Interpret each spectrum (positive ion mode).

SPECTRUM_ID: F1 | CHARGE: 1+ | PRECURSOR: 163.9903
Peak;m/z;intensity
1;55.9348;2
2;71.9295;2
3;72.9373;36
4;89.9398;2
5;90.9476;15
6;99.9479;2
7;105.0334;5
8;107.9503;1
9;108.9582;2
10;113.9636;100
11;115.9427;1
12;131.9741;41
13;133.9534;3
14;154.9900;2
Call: Likely inorganic or metal-containing ion. Confidence 0.80. Eluted at 847 s.

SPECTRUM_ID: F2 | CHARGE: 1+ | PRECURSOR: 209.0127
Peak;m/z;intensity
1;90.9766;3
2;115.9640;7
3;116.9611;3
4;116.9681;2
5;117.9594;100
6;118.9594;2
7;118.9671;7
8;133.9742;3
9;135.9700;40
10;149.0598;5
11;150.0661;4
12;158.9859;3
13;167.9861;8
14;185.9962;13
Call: Likely inorganic or metal-containing ion. Confidence 0.80. Eluted at 846 s.

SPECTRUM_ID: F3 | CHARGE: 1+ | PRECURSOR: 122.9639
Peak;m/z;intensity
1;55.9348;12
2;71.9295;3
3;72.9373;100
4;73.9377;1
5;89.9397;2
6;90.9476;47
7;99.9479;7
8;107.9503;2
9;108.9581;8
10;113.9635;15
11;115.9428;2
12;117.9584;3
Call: Likely inorganic or metal-containing ion. Confidence 0.80. Eluted at 850 s.

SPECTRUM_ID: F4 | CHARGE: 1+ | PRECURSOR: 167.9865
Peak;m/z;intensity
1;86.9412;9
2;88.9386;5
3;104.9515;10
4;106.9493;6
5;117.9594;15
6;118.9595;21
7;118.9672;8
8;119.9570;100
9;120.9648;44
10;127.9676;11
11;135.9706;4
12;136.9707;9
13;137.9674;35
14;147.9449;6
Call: Likely inorganic or metal-containing ion. Confidence 0.80. Eluted at 848 s.

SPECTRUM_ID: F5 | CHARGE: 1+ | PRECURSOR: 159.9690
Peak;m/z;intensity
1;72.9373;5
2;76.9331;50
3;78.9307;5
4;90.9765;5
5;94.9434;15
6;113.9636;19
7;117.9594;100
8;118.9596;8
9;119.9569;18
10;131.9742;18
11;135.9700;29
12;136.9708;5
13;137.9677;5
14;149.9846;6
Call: Likely inorganic or metal-containing ion. Confidence 0.80. Eluted at 847 s.

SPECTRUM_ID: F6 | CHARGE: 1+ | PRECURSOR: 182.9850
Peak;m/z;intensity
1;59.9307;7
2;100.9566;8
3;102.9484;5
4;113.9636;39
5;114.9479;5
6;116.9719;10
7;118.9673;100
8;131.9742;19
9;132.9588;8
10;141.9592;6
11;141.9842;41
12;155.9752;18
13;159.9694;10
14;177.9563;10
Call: Likely inorganic or metal-containing ion. Confidence 0.80. Eluted at 843 s.

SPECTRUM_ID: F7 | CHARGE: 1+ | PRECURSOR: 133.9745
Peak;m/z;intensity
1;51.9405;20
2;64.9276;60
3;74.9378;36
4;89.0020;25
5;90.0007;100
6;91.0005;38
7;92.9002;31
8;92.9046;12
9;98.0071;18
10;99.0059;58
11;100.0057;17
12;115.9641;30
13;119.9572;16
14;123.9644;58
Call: Likely inorganic or metal-containing ion. Confidence 0.80. Eluted at 846 s.

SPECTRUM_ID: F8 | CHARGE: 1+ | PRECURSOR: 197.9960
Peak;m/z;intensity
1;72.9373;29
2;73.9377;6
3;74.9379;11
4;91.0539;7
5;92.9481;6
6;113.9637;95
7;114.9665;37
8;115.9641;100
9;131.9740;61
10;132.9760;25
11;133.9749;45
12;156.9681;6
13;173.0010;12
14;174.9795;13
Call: Likely inorganic or metal-containing ion. Confidence 0.80. Eluted at 850 s.

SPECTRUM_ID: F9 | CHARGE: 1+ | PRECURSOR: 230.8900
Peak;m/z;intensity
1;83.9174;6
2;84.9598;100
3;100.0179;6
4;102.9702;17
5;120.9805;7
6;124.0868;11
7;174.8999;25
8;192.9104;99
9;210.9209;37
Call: Likely inorganic or metal-containing ion. Confidence 0.80. Eluted at 853 s.

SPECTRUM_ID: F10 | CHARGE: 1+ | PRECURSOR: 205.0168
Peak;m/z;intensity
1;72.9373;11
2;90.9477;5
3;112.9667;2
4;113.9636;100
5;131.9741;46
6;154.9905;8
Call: Likely inorganic or metal-containing ion. Confidence 0.80. Eluted at 842 s.

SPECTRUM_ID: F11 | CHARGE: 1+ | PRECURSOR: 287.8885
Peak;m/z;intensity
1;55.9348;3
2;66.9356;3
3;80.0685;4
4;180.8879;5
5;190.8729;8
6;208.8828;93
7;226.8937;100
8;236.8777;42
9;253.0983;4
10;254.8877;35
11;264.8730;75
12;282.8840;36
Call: Likely inorganic or metal-containing ion. Confidence 0.80. Eluted at 847 s.

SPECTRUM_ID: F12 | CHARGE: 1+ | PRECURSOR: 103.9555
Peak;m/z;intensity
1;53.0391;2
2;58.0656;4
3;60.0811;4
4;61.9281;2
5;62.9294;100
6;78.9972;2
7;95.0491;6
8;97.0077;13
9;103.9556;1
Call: Likely inorganic or metal-containing ion. Confidence 0.80. Eluted at 844 s.

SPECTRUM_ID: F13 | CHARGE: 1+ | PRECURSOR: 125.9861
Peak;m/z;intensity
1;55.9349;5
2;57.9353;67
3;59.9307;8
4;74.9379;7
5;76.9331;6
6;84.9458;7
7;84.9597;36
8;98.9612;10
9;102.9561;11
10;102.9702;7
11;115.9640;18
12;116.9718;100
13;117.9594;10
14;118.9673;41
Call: Likely inorganic or metal-containing ion. Confidence 0.80. Eluted at 851 s.

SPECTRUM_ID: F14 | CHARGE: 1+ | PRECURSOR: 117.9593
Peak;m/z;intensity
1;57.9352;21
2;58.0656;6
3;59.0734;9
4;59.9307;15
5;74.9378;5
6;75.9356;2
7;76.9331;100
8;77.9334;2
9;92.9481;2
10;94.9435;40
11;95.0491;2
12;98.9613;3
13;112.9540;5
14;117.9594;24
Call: Likely inorganic or metal-containing ion. Confidence 0.80. Eluted at 847 s.

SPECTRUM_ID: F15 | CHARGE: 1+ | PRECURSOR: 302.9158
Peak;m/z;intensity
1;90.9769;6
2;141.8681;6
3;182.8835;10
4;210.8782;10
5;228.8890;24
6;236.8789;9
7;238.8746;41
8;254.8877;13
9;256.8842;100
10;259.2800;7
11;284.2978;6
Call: Likely inorganic or metal-containing ion. Confidence 0.80. Eluted at 851 s.

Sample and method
MS platform: Q Exactive
Method: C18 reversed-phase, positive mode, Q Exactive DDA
Run type: blank
Project: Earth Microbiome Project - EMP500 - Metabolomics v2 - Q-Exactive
